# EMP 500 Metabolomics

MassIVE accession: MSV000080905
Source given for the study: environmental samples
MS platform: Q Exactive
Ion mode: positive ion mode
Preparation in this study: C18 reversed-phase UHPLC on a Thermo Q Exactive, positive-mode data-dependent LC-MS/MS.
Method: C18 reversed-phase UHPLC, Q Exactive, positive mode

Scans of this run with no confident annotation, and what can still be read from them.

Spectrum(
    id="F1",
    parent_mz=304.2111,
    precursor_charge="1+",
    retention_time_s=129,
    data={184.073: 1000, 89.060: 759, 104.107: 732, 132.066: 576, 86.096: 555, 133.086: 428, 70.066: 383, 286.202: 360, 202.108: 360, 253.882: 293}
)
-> Neutral losses: H2O to 286.202. Fragments with one fitting formula: 133.086 C6H13O3+, 132.066 C5H10NO3+, 104.107 C5H14NO+, 89.060 C4H9O2+, 86.096 C5H12N+, 70.066 C4H8N+. Commonly read as 133.086 (polyethylene glycol unit), 104.107 (choline), 89.060 (polyethylene glycol unit), though other structures fit.

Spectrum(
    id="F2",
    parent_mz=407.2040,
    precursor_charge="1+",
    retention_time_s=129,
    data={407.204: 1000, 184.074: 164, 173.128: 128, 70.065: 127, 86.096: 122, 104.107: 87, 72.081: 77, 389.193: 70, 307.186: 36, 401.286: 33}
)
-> Neutral losses: H2O to 389.193. Fragments with one fitting formula: 104.107 C5H14NO+, 86.096 C5H12N+, 72.081 C4H10N+, 70.065 C4H8N+. Commonly read as 104.107 (choline), 70.065 (proline immonium), though other structures fit.

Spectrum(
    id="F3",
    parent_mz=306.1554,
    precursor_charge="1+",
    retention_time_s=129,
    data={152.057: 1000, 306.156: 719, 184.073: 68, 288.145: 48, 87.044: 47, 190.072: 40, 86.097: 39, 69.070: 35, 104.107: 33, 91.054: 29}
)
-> No annotation.

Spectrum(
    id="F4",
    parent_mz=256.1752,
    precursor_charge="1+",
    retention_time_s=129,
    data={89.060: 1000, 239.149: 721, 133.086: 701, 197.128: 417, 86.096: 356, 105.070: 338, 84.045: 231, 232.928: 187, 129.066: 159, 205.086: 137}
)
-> Tentative composition C10H26NO6+.
Structure candidates for C10H22O6 [M+NH4]+, most likely first: pentaethylene glycol, OCCOCCOCCOCCOCCO, p=22%; none of these, p=78%
Peak formulas, by exact mass: 239.149: C10H23O6+ (NH3 lost); 133.086: C6H13O3+; 105.070: C8H9+; 89.060: C4H9O2+; 86.096: C5H12N+; 84.045: C4H6NO+

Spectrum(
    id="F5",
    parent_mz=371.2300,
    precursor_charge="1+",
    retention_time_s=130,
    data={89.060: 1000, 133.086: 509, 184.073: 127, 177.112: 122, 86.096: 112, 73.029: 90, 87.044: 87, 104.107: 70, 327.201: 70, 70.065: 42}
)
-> Fragments with one fitting formula: 104.107 C5H14NO+, 89.060 C4H9O2+, 87.044 C4H7O2+, 86.096 C5H12N+, 73.029 C3H5O2+. Commonly read as 89.060 (polyethylene glycol unit), though other structures fit.

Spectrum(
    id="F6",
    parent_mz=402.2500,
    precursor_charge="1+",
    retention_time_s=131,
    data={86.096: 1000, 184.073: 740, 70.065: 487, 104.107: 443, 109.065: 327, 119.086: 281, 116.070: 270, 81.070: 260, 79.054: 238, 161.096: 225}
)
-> Fragments with one fitting formula: 119.086 C9H11+, 116.070 C5H10NO2+, 104.107 C5H14NO+, 86.096 C5H12N+, 81.070 C6H9+, 79.054 C6H7+, 70.065 C4H8N+. Commonly read as 104.107 (choline), 70.065 (proline immonium), though other structures fit.

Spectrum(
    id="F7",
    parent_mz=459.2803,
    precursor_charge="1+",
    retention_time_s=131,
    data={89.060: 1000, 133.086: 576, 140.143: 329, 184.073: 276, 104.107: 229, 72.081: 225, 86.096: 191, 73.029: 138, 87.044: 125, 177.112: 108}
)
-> Tentative formulas, best first: C21H39N4O7+ (98% of fragment height). Fragments with one fitting formula: 140.143 C9H18N+, 104.107 C5H14NO+, 89.060 C4H9O2+, 87.044 C4H7O2+, 86.096 C5H12N+, 73.029 C3H5O2+, 72.081 C4H10N+. Commonly read as 104.107 (choline), 89.060 (polyethylene glycol unit), though other structures fit.

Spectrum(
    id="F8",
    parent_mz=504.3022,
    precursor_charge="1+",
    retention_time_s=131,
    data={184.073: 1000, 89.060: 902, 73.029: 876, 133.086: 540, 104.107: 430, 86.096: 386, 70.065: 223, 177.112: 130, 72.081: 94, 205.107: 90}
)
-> Fragments with one fitting formula: 104.107 C5H14NO+, 89.060 C4H9O2+, 86.096 C5H12N+, 73.029 C3H5O2+, 72.081 C4H10N+, 70.065 C4H8N+. Commonly read as 104.107 (choline), 89.060 (polyethylene glycol unit), 70.065 (proline immonium), though other structures fit.

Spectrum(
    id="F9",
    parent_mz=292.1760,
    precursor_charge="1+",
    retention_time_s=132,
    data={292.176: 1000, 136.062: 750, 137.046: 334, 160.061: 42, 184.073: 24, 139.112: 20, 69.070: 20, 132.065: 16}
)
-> No confident match or formula.

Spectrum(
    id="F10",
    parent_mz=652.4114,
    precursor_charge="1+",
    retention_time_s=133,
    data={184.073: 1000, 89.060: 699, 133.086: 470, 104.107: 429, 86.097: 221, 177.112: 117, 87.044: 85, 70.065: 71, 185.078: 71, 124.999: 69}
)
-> Fragments with one fitting formula: 104.107 C5H14NO+, 89.060 C4H9O2+, 87.044 C4H7O2+, 86.097 C5H12N+, 70.065 C4H8N+. Commonly read as 104.107 (choline), 89.060 (polyethylene glycol unit), though other structures fit.

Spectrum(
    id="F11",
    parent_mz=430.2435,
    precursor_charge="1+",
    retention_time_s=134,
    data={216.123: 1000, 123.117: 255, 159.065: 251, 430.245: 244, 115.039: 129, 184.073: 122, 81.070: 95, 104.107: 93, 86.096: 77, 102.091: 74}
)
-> Likely COC(=O)CCC(=O)OCCN1C(C)(C)CC(OC(=O)CCC(=O)OC)CC1(C)C (C21H35NO8, [M+H]+).
Structure candidates for C21H35NO8 [M+H]+, most likely first: COC(=O)CCC(=O)OCCN1C(C)(C)CC(OC(=O)CCC(=O)OC)CC1(C)C, p=75%; none of these, p=25%
Peak formulas, by exact mass: 430.245: C21H36NO8+ precursor; 216.123: C10H18NO4+; 184.073: C9H12O4+•; 159.065: C7H11O4+ from *CCOC(=O)CCC(=O)OC; 123.117: C9H15+; 115.039: C5H7O3+ from *C(=O)CCC(=O)OC; 104.107: C5H14NO+; 102.091: C5H12NO+; 86.096: C5H12N+; 81.070: C6H9+

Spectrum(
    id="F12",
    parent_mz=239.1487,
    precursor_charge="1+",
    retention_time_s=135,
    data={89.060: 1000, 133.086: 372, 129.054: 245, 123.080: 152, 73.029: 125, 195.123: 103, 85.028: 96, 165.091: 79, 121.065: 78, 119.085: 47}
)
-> Likely pentaethylene glycol, OCCOCCOCCOCCOCCO (C10H22O6, [M+H]+).
Structure candidates for C10H22O6 [M+H]+, most likely first: pentaethylene glycol, OCCOCCOCCOCCOCCO, p=76%; none of these, p=24%
Peak formulas, by exact mass: 195.123: C8H19O5+ (C2H4O lost); 133.086: C6H13O3+ from *CCOCCOCCO; 129.054: C6H9O3+; 123.080: C8H11O+; 121.065: C8H9O+; 119.085: C9H11+; 89.060: C4H9O2+ from *CCOCCO; 85.028: C4H5O2+; 73.029: C3H5O2+

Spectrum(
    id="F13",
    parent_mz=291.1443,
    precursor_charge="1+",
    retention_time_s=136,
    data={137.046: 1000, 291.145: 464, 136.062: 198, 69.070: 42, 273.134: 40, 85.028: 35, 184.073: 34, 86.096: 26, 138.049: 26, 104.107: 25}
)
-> Tentative formulas, best first: C14H19N4O3+ (78% of fragment height). The first would be C14H18N4O3 as [M+H]+. If C14H19N4O3+: fragments: 137.046 C5H5N4O+, 69.070 C5H9+.

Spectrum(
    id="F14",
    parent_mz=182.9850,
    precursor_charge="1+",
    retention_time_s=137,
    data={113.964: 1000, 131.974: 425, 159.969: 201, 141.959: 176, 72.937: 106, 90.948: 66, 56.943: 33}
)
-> Likely inorganic or metal-containing ion.

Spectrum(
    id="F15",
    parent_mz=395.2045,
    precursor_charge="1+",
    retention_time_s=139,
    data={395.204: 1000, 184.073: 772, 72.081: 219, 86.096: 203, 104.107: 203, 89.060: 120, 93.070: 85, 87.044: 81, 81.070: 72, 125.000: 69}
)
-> Fragments with one fitting formula: 104.107 C5H14NO+, 93.070 C7H9+, 89.060 C4H9O2+, 87.044 C4H7O2+, 86.096 C5H12N+, 81.070 C6H9+, 72.081 C4H10N+. Commonly read as 104.107 (choline), 89.060 (polyethylene glycol unit), though other structures fit.

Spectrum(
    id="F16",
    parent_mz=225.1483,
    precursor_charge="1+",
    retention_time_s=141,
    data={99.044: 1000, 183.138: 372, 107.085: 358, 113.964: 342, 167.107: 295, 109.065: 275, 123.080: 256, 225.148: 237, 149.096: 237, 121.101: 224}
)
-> Likely formula C13H20O3 ([M+H]+, ion C13H21O3+).
Peak formulas, by exact mass: 225.148: C13H21O3+ precursor; 183.138: C11H19O2+ (C2H2O lost); 167.107: C10H15O2+ (C3H6O lost); 149.096: C10H13O+ (C3H8O2 lost); 123.080: C8H11O+; 121.101: C9H13+; 109.065: C7H9O+; 107.085: C8H11+; 99.044: C5H7O2+

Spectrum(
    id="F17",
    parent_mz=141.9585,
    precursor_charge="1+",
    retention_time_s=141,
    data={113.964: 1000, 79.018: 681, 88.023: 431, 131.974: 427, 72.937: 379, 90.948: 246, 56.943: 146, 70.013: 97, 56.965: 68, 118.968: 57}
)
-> Likely inorganic or metal-containing ion.

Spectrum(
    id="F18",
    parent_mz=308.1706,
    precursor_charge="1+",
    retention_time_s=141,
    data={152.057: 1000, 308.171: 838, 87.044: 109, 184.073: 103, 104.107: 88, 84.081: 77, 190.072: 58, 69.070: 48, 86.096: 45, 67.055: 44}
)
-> Tentative composition C14H22N5O3+.
Peak formulas, by exact mass: 308.171: C14H22N5O3+ precursor; 190.072: C8H8N5O+; 152.057: C5H6N5O+; 104.107: C5H14NO+; 87.044: C4H7O2+; 86.096: C5H12N+; 84.081: C5H10N+; 69.070: C5H9+; 67.055: C5H7+

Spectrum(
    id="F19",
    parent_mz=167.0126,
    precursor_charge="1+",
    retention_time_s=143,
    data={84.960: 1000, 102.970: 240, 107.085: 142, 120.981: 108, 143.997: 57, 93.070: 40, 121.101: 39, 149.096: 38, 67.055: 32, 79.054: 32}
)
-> Likely inorganic or metal-containing ion.

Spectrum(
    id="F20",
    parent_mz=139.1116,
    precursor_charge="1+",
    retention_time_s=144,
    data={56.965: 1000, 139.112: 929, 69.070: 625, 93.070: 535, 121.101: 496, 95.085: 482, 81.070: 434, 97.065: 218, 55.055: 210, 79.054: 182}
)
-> The ion is C9H15O+.
Structure candidates, most likely first: Trans,cis-2,6-Nonadienal, CCC=CCCC=CC=O as [M+H]+, p=10%; 4-Hydroxynonenal, CCCCCC(O)C=CC=O as [M+H-H2O]+, p=5%; 2-prop-2-enylcyclohexan-1-one, C=CCC1CCCCC1=O as [M+H]+, p=3%; none of these, p=82%
Peak formulas, by exact mass: 139.112: C9H15O+ precursor; 121.101: C9H13+ (H2O lost); 97.065: C6H9O+ (C3H6 lost); 95.085: C7H11+ (C2H4O lost); 93.070: C7H9+ (C2H6O lost); 81.070: C6H9+ (C3H6O lost); 79.054: C6H7+ (C3H8O lost); 69.070: C5H9+ (C4H6O lost); 55.055: C4H7+ (C5H8O lost)

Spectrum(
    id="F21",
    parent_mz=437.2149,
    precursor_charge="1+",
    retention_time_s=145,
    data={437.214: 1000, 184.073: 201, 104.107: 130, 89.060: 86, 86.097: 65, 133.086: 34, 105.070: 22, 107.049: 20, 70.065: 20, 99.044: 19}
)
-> Fragments with one fitting formula: 107.049 C7H7O+, 105.070 C8H9+, 104.107 C5H14NO+, 99.044 C5H7O2+, 89.060 C4H9O2+, 86.097 C5H12N+, 70.065 C4H8N+. Commonly read as 104.107 (choline), 89.060 (polyethylene glycol unit), though other structures fit.

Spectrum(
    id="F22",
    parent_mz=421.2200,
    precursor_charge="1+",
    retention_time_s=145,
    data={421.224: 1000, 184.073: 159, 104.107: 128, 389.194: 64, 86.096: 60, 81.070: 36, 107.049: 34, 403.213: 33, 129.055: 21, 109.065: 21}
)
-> Neutral losses: CH4O to 389.194. Fragments with one fitting formula: 104.107 C5H14NO+, 86.096 C5H12N+, 81.070 C6H9+. Commonly read as 104.107 (choline), though other structures fit.

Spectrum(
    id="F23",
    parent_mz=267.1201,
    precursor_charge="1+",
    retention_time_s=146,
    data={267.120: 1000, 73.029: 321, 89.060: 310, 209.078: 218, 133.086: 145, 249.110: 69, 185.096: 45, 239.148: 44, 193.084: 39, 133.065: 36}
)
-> Tentative composition C12H20NaO5+. This scan alone may not settle the call.
Peak formulas, by exact mass: 267.120: C12H20NaO5+ precursor; 249.110: C12H18NaO4+ (H2O lost); 209.078: C9H14NaO4+ (C3H6O lost); 193.084: C9H14NaO3+ (C3H6O2 lost); 133.086: C6H13O3+; 133.065: C9H9O+; 89.060: C4H9O2+; 73.029: C3H5O2+

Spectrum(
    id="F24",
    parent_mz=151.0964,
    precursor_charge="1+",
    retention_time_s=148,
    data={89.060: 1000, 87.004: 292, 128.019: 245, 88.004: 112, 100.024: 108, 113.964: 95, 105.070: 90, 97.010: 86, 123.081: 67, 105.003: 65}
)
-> Likely formula C6H14O4 ([M+H]+, ion C6H15O4+). This scan alone may not settle the call.
Structure candidates for C6H14O4 [M+H]+, most likely first: Triethylene glycol, OCCOCCOCCO, p=38%; none of these, p=62%
Peak formulas, by exact mass: 89.060: C4H9O2+ (C2H6O2 lost)

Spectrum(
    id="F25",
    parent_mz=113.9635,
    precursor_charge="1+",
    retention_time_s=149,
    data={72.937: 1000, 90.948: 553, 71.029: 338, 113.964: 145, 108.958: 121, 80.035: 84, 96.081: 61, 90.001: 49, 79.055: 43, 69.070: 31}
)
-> Probably not a sample metabolite as such: iron adduct ion, FeC2H4NO+.

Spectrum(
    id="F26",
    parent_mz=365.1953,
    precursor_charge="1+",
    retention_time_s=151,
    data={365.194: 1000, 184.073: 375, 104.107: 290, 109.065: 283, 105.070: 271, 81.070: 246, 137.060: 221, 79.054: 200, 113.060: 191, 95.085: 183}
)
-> Fragments with one fitting formula: 109.065 C7H9O+, 105.070 C8H9+, 104.107 C5H14NO+, 95.085 C7H11+, 81.070 C6H9+, 79.054 C6H7+. Commonly read as 104.107 (choline), though other structures fit.

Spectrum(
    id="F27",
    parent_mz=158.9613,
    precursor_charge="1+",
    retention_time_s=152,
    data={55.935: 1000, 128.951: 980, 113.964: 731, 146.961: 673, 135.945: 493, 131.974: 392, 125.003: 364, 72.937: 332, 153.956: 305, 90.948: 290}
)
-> Likely inorganic or metal-containing ion.

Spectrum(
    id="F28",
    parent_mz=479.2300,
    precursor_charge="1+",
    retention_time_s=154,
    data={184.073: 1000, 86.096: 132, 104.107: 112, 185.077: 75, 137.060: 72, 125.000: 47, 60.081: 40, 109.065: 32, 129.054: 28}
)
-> Fragments with one fitting formula: 104.107 C5H14NO+, 86.096 C5H12N+.

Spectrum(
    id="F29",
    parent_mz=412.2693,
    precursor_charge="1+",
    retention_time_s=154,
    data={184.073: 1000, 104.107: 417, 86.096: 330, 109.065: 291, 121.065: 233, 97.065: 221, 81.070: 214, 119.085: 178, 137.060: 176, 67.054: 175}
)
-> Fragments with one fitting formula: 121.065 C8H9O+, 119.085 C9H11+, 109.065 C7H9O+, 104.107 C5H14NO+, 86.096 C5H12N+, 81.070 C6H9+, 67.054 C5H7+. Commonly read as 104.107 (choline), though other structures fit.

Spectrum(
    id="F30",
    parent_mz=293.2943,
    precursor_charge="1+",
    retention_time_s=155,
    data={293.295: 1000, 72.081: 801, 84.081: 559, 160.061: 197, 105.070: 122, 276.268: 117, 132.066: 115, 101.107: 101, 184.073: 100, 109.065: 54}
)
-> Tentatively CC(C)=CCCC(C)=CCCC(C)=CCNCCCCN (C19H36N2, [M+H]+).
Structure candidates for C19H36N2 [M+H]+, most likely first: CC(C)=CCCC(C)=CCCC(C)=CCNCCCCN, p=60%; none of these, p=40%
Peak formulas, by exact mass: 293.295: C19H37N2+ precursor; 276.268: C19H34N+ (NH3 lost); 105.070: C8H9+; 101.107: C5H13N2+; 84.081: C5H10N+; 72.081: C4H10N+
